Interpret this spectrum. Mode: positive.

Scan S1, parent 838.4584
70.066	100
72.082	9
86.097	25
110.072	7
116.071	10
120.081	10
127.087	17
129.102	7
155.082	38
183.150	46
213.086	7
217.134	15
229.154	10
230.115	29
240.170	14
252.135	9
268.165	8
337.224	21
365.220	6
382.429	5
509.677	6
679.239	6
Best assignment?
Small ions: 155.082 C7H11N2O2+, 127.087 C6H11N2O+, 120.081 C8H10N+, 116.071 C5H10NO2+, 110.072 C5H8N3+, 86.097 C5H12N+, 72.082 C4H10N+, 70.066 C4H8N+. No confident formula. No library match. Eluted at 328 s.

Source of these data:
Organism: Bacteroides vulgatus
Acquired on: Q Exactive
Sample metadata: method: C18 reverse phase, positive ESI, Q Exactive; extract: methanol-water 1:1; time: 18 h; strain: ATCC 8482; treatment: no chemical mixture (control)
Dataset: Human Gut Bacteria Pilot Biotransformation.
